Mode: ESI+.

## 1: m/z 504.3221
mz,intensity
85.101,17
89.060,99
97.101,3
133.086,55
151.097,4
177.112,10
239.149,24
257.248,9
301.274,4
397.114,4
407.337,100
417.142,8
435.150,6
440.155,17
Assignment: [M+NH4]+ of C22H46O9S; probably C12-alkyl-5-ethoxy-sulfate, CCCCCCCCCCCCOCCOCCOCCOCCOCCOS(=O)(=O)O or a near isomer. Class: Organic sulfuric acids and derivatives. Confidence 0.73. It comes off at 5.4 min.
Ranked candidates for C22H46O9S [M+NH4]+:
  C12-alkyl-5-ethoxy-sulfate, CCCCCCCCCCCCOCCOCCOCCOCCOCCOS(=O)(=O)O (73%)
  something else (27%)
Annotated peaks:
  407.337: C22H47O6+ (loss of H3NO3S)
  257.248: C16H33O2+
  239.149: C10H23O6+
  177.112: C8H17O4+
  89.060: C4H9O2+
  85.101: C6H13+

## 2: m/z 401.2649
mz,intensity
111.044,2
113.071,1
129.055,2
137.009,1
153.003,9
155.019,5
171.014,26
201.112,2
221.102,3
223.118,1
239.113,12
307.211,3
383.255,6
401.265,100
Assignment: Tentative composition C20H42KO5+. This ion alone may not settle the call. It comes off at 5.4 min.

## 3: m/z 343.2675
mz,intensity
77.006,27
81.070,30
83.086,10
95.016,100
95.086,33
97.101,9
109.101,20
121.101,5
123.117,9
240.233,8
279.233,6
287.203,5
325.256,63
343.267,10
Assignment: C20H39O2S+; most likely C20H38O2S as [M+H]+. No structure assigned. Confidence 0.75. It comes off at 5.4 min.
Ranked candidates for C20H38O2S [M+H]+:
  CCCCCC=CCC=CCCCCCCCCS(=O)CCO (in silico) (18%)
  something else (82%)
Annotated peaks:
  343.267: C20H39O2S+ precursor
  325.256: C20H37OS+ (loss of H2O)
  287.203: C16H31O2S+ (loss of C4H8)
  279.233: C18H31O2+ (loss of C2H8S)
  123.117: C9H15+
  121.101: C9H13+
  109.101: C8H13+
  97.101: C7H13+
  95.086: C7H11+
  95.016: C2H7O2S+
  83.086: C6H11+
  81.070: C6H9+
  77.006: C2H5OS+

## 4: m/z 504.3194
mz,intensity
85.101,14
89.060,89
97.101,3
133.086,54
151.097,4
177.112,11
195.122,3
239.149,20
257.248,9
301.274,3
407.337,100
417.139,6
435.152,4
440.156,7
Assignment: [M+NH4]+ of C22H46O9S; probably C12-alkyl-5-ethoxy-sulfate, CCCCCCCCCCCCOCCOCCOCCOCCOCCOS(=O)(=O)O or a near isomer. Class: Organic sulfuric acids and derivatives. Confidence 0.74. It comes off at 5.4 min.
Ranked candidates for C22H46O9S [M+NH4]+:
  C12-alkyl-5-ethoxy-sulfate, CCCCCCCCCCCCOCCOCCOCCOCCOCCOS(=O)(=O)O (74%)
  something else (26%)
Annotated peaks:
  407.337: C22H47O6+ (loss of H3NO3S)
  257.248: C16H33O2+
  239.149: C10H23O6+
  177.112: C8H17O4+
  89.060: C4H9O2+
  85.101: C6H13+

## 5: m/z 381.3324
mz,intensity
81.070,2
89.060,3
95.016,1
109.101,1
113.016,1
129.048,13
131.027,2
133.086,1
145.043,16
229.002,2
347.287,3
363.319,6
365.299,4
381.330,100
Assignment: Small ions: 109.101 C8H13+, 89.060 C4H9O2+, 81.070 C6H9+. Often a marker: 89.060 (polyethylene glycol unit); isomers are possible. Formula: undetermined. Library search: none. It comes off at 5.5 min.

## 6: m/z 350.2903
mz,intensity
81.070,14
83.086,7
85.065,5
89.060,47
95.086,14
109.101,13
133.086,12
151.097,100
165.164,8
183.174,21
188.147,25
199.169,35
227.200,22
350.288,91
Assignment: C18H40NO5+; most likely C18H36O5 as [M+NH4]+. No structure assigned. Confidence 0.78. It comes off at 5.5 min.
Ranked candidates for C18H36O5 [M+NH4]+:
  2-[2-(2-hydroxyethoxy)ethoxy]ethyl dodecanoate, CCCCCCCCCCCC(=O)OCCOCCOCCO (18%)
  2-[2-(2-ethoxyethoxy)ethoxy]ethyl decanoate, CCCCCCCCCC(=O)OCCOCCOCCOCC (3%)
  something else (79%)
Annotated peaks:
  350.288: C18H40NO5+ precursor
  183.174: C12H23O+
  165.164: C12H21+
  151.097: C6H15O4+
  109.101: C8H13+
  95.086: C7H11+
  85.065: C5H9O+
  83.086: C6H11+
  81.070: C6H9+

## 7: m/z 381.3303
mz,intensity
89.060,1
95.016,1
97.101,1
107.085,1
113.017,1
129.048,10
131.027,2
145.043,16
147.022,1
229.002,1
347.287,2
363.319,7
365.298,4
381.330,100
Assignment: Precursor loses H2O to 363.319. Small ions: 89.060 C4H9O2+. Formula: undetermined. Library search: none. It comes off at 5.5 min.

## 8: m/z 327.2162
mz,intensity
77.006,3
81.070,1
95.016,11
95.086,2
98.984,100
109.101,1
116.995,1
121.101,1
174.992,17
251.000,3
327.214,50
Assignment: Tentative composition C18H31O5+. This spectrum alone may not be enough to confirm it. Some main peaks are unassigned, so the spectrum may be mixed. It comes off at 5.5 min.

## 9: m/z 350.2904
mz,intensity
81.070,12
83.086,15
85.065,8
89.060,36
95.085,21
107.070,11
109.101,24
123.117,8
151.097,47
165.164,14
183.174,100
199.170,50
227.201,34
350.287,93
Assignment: Candidate ion formulas, none certain: C18H40NO5+ (81% of fragment height). Under C18H40NO5+: fragment formulas: 183.174 C12H23O+, 165.164 C12H21+, 151.097 C6H15O4+, 123.117 C9H15+, 109.101 C8H13+, 107.070 C4H11O3+, 95.085 C7H11+, 85.065 C5H9O+, 83.086 C6H11+, 81.070 C6H9+. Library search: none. It comes off at 5.6 min.

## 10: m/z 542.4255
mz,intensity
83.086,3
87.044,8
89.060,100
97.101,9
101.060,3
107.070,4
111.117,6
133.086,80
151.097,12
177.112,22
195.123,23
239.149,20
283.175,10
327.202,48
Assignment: C27H60NO9+; most likely C27H56O9 as [M+NH4]+. No structure assigned. Confidence 0.83. It comes off at 5.7 min.
Ranked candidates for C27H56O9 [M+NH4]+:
  CCCCCCCCCCCOCCOCCOCCOCCOCCOCCOCCOCCO (13%)
  something else (87%)
Annotated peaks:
  327.202: C14H31O8+
  283.175: C12H27O7+
  239.149: C10H23O6+
  195.123: C8H19O5+
  177.112: C8H17O4+
  151.097: C6H15O4+
  111.117: C8H15+
  97.101: C7H13+
  89.060: C4H9O2+
  87.044: C4H7O2+

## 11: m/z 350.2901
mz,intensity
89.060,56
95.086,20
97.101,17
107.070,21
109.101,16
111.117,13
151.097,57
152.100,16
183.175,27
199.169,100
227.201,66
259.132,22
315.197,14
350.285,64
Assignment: Small ions: 111.117 C8H15+, 109.101 C8H13+, 107.070 C4H11O3+, 97.101 C7H13+, 95.086 C7H11+, 89.060 C4H9O2+. Often a marker: 89.060 (polyethylene glycol unit); isomers are possible. Candidate ion formulas, none certain: C18H40NO5+ (61% of fragment height). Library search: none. It comes off at 5.7 min.

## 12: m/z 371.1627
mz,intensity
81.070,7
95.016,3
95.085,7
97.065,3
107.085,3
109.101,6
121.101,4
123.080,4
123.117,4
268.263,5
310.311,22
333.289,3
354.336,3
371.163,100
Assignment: Small ions: 123.117 C9H15+, 121.101 C9H13+, 109.101 C8H13+, 107.085 C8H11+, 95.085 C7H11+, 81.070 C6H9+. Formula: undetermined. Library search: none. It comes off at 5.7 min.

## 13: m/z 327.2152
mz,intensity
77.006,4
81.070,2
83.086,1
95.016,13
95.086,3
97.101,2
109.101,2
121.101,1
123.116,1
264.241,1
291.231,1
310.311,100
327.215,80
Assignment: Tentative composition C16H32NaO5+. This ion alone may not settle the call. Some main peaks are unassigned, so the spectrum may be mixed. It comes off at 5.7 min.

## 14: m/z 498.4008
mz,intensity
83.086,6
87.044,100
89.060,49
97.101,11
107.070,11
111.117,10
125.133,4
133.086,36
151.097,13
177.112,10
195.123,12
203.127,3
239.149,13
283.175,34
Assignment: Tentative composition C25H56NO8+. Confidence 0.67. It comes off at 5.7 min.
Ranked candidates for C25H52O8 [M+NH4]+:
  OCCCCCCCCCCCCCOCCOCCOCCOCCOCCOCCO (in silico) (9%)
  CCCCCCCCCCCC(O)COCCOCCOCCOCCOCCOCCO (in silico) (3%)
  something else (88%)
Annotated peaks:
  283.175: C12H27O7+
  239.149: C10H23O6+
  195.123: C8H19O5+
  177.112: C8H17O4+
  151.097: C6H15O4+
  125.133: C9H17+
  111.117: C8H15+
  107.070: C4H11O3+
  97.101: C7H13+
  89.060: C4H9O2+
  87.044: C4H7O2+
  83.086: C6H11+

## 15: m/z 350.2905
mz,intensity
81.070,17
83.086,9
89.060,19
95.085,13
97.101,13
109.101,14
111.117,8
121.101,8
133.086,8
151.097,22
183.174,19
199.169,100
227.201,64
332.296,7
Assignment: C18H40NO5+; most likely C18H36O5 as [M+NH4]+. No structure assigned. It comes off at 5.8 min.

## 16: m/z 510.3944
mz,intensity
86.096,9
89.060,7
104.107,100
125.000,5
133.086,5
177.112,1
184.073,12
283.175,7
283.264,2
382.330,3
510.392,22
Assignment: C26H57NO6P+; most likely C26H56NO6P as [M+H]+. No structure assigned. Class: Glycerophospholipids. Confidence 0.96. It comes off at 5.8 min.
Annotated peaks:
  510.392: C26H57NO6P+ precursor
  184.073: C5H15NO4P+
  125.000: C2H6O4P+
  104.107: C5H14NO+
  86.096: C5H12N+

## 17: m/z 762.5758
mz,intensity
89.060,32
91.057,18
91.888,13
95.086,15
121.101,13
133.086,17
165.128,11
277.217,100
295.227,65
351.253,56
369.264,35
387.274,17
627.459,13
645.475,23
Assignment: Small ions: 121.101 C9H13+, 95.086 C7H11+, 89.060 C4H9O2+. Often a marker: 89.060 (polyethylene glycol unit); isomers are possible. Formula: undetermined. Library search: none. It comes off at 5.8 min.

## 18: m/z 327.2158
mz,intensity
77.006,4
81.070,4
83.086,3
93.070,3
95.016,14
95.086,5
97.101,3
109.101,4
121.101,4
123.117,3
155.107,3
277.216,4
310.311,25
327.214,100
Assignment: Small ions: 123.117 C9H15+, 121.101 C9H13+, 109.101 C8H13+, 97.101 C7H13+, 95.086 C7H11+, 93.070 C7H9+, 83.086 C6H11+, 81.070 C6H9+. Formula: undetermined. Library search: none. It comes off at 5.8 min.

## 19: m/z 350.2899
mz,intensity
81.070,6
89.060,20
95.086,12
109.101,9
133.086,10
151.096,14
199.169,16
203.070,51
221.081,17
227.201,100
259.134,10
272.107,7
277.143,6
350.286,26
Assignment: Tentative composition C18H40NO5+. A better scan would help confirm this. Some main peaks are unassigned, so the spectrum may be mixed. It comes off at 5.9 min.

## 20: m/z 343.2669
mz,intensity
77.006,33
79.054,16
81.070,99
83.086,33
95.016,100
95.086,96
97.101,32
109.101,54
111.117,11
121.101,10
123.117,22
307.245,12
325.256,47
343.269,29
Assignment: C20H39O2S+; most likely C20H38O2S as [M+H]+. No structure assigned. Confidence 0.80. It comes off at 5.9 min.
Annotated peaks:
  343.269: C20H39O2S+ precursor
  325.256: C20H37OS+ (loss of H2O)
  307.245: C20H35S+ (loss of 2 H2O)
  123.117: C9H15+
  121.101: C9H13+
  111.117: C8H15+
  109.101: C8H13+
  97.101: C7H13+
  95.086: C7H11+
  95.016: C2H7O2S+
  83.086: C6H11+
  81.070: C6H9+
  79.054: C6H7+
  77.006: C2H5OS+

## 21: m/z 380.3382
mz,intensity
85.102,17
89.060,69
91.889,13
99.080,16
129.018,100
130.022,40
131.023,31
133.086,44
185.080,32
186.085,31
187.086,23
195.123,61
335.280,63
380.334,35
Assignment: Ion formula C20H46NO5+; adduct and structure open. Confidence 0.98. It comes off at 6.0 min.
Annotated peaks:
  380.334: C20H46NO5+ precursor
  335.280: C18H39O5+ (loss of C2H7N)
  195.123: C8H19O5+
  99.080: C6H11O+
  85.102: C6H13+

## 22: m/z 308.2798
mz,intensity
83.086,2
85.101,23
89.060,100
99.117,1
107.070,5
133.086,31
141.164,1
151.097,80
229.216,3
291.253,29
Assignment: [M+NH4]+ of C16H34O4; a weak lead is 2-[2-(2-decoxyethoxy)ethoxy]ethanol, CCCCCCCCCCOCCOCCOCCO or something close to it. Class: Organooxygen compounds. Confidence 0.56. It comes off at 6.0 min.
Ranked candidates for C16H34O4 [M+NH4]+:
  2-[2-(2-decoxyethoxy)ethoxy]ethanol, CCCCCCCCCCOCCOCCOCCO (56%)
  2-[2-[2-(8-methylnonoxy)ethoxy]ethoxy]ethanol, CC(C)CCCCCCCOCCOCCOCCO (11%)
  something else (33%)
Annotated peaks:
  291.253: C16H35O4+ (loss of NH3)
  151.097: C6H15O4+
  107.070: C4H11O3+
  85.101: C6H13+

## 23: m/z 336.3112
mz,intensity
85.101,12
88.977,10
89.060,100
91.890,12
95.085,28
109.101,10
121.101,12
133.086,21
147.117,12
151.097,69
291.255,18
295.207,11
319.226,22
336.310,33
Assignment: [M+NH4]+ of C18H38O4; a weak lead is Triethylene Glycol Monododecyl Ether, CCCCCCCCCCCCOCCOCCOCCO or something close to it. Class: Organooxygen compounds. Confidence 0.52. It comes off at 6.1 min.
Ranked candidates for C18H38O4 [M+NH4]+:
  Triethylene Glycol Monododecyl Ether, CCCCCCCCCCCCOCCOCCOCCO (52%)
  something else (48%)
Annotated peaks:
  336.310: C18H42NO4+ precursor
  291.255: C16H35O4+ (loss of C2H7N)
  151.097: C6H15O4+
  147.117: C11H15+
  121.101: C9H13+
  109.101: C8H13+
  95.085: C7H11+
  85.101: C6H13+

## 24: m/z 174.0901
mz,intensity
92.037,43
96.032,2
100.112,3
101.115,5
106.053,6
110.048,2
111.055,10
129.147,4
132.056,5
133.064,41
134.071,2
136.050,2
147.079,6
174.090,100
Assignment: Precursor loses HCN to 147.079. Small ions: 100.112 C6H14N+. Formula: undetermined. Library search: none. It comes off at 6.1 min.

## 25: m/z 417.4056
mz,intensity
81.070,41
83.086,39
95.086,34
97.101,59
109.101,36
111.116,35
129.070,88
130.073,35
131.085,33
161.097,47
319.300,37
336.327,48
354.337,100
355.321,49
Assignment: Small ions: 131.085 C10H11+, 129.070 C10H9+, 111.116 C8H15+, 109.101 C8H13+, 97.101 C7H13+, 95.086 C7H11+, 83.086 C6H11+, 81.070 C6H9+. Formula: undetermined. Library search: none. It comes off at 6.1 min.

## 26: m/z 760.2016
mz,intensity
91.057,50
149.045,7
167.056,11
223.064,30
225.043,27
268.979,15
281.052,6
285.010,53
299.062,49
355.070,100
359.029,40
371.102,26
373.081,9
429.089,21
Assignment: Reads as siloxane background ion. Confidence 0.95. It comes off at 6.1 min.

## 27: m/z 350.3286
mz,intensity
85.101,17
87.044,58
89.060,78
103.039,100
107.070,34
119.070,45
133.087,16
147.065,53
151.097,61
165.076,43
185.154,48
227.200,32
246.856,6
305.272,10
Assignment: [M+NH4]+ of C19H40O4; a weak lead is 2-[2-(2-tridecoxyethoxy)ethoxy]ethanol, CCCCCCCCCCCCCOCCOCCOCCO or something close to it. Confidence 0.51. It comes off at 6.2 min.
Ranked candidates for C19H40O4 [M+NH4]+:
  2-[2-(2-tridecoxyethoxy)ethoxy]ethanol, CCCCCCCCCCCCCOCCOCCOCCO (36%)
  something else (64%)
Annotated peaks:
  185.154: C11H21O2+
  151.097: C6H15O4+
  119.070: C5H11O3+
  107.070: C4H11O3+
  103.039: C4H7O3+
  87.044: C4H7O2+
  85.101: C6H13+

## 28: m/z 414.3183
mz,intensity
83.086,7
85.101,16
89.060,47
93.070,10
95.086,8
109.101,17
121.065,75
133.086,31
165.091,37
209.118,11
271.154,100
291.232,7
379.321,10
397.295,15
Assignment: C23H44NO5+; most likely C23H40O5 as [M+NH4]+. No structure assigned. Confidence 0.97. It comes off at 6.2 min.
Ranked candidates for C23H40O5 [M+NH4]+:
  CCCCCCC(C)(C)c1ccc(OCCOCCOCCOCCO)cc1 (30%)
  something else (70%)
Annotated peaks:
  397.295: C23H41O5+ (loss of NH3)
  271.154: C14H23O5+
  209.118: C12H17O3+
  165.091: C10H13O2+
  121.065: C8H9O+
  109.101: C8H13+
  95.086: C7H11+
  93.070: C7H9+
  85.101: C6H13+
  83.086: C6H11+

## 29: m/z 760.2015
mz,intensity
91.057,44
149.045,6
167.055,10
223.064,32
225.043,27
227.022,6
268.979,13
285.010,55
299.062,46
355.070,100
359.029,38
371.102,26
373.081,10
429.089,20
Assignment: Reads as siloxane background ion. Confidence 0.95. It comes off at 6.2 min.

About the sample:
Instrument: Q Exactive
Study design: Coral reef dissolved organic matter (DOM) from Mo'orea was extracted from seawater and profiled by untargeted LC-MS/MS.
Method: Q Exactive LC-MS/MS, PPL extract
Run type: blank
Data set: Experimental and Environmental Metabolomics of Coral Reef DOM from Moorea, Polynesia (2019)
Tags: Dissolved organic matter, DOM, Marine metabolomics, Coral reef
